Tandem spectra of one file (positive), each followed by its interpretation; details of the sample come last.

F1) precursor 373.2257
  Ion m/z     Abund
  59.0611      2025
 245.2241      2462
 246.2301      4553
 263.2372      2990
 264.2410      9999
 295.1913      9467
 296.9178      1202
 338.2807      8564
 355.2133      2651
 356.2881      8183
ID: Mass differences fit H2O to 355.2133. Fragments with one fitting formula: 59.0611 C2H7N2+. Retention 137 s.

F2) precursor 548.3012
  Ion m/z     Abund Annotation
 119.0850      2267  C9H11+
 133.0641       479  C9H9O+
 235.1439       149
 263.1265       599 C15H19O4+
 307.1125       136
 397.1988      1007 C24H29O5+
 411.1825       473
 489.2947       269
 531.2756      9999 C33H39O6+
 548.3008      2627 precursor
ID: Likely formula C33H38O6 ([M+NH4]+, ion C33H42NO6+). (p = 0.90). Retention 129 s.

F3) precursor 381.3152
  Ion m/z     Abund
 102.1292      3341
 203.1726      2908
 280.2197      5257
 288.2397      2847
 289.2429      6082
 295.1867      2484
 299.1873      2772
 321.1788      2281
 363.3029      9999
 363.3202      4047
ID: Tentative composition C27H41O+. A better scan would help confirm this. Retention 130 s.

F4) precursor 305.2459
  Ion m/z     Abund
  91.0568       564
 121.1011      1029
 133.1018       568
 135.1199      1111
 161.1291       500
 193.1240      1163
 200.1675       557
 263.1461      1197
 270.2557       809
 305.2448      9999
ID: Fragments with one fitting formula: 121.1011 C9H13+. Retention 130 s.

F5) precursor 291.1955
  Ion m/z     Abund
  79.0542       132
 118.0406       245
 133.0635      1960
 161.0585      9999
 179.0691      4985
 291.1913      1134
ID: Tentative composition C18H27O3+. The call may need more than this one scan. Retention 127 s.

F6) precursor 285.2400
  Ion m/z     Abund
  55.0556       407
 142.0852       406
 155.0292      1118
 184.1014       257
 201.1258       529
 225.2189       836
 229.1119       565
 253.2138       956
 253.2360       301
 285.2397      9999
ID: Mass differences fit CH4O to 253.2138, C2H4O2 to 225.2189. Retention 132 s.

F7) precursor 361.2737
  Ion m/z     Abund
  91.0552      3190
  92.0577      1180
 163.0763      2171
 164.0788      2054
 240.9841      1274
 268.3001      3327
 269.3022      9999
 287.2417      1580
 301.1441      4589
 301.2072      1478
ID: Tentative composition C23H37O3+. A better scan would help confirm this. Retention 127 s.

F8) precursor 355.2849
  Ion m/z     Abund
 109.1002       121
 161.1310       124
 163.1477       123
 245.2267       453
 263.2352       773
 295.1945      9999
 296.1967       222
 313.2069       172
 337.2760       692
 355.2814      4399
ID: Tentative composition C21H39O4+. A better scan would help confirm this. Much of the strong signal is not assigned to this ion. Retention 130 s.

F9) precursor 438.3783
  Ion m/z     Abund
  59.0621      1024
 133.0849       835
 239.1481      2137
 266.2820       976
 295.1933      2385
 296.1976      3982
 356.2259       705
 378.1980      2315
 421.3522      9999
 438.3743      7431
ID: Mass differences fit NH3 to 421.3522. Retention 130 s.

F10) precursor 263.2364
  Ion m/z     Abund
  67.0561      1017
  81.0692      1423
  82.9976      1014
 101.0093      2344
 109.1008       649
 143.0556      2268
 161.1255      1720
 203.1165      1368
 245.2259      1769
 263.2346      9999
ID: Mass differences fit H2O to 245.2259. Fragments with one fitting formula: 109.1008 C8H13+, 81.0692 C6H9+. Retention 129 s.

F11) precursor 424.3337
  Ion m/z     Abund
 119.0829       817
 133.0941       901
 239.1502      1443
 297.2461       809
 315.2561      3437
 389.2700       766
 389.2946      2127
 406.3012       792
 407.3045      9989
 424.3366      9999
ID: Tentative composition C25H44NO4+. The selected precursor is its M+2 isotope peak. (p = 0.74). Retention 138 s.

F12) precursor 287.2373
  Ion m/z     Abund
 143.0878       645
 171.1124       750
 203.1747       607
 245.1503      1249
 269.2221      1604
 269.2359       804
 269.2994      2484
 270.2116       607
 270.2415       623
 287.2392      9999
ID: Unassigned. Retention 127 s.

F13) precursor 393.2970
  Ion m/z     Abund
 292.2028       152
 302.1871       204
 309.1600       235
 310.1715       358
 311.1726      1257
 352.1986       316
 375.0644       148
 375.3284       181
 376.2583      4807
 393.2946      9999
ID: Tentative composition C22H42NaO4+. Another ion of the same compound would help confirm this. Retention 132 s.

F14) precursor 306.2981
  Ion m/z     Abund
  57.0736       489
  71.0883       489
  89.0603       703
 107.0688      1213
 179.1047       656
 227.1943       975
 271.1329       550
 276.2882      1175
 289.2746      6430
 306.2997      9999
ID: Fragments with one fitting formula: 89.0603 C4H9O2+. Retention 140 s.

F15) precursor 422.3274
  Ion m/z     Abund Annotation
 131.0851      1621 C10H11+
 145.1001      1429 C11H13+
 159.1161      1415 C12H15+
 173.1319      1362 C13H17+
 215.1785      1346 C16H23+
 295.2411      2268 C22H31+
 313.2530      6674 C22H33O+
 387.2885      2822 C25H39O3+
 405.2997      9999 C25H41O4+
 422.3260      5746 precursor
ID: Likely formula C25H40O4 ([M+NH4]+, ion C25H44NO4+). (p = 0.99). Retention 138 s.

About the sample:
Source: Mus musculus
Method: QTOF positive mode
Treatment: palmitate + oleate
Genotype: RAGE knockout
Material: macrophages
Study: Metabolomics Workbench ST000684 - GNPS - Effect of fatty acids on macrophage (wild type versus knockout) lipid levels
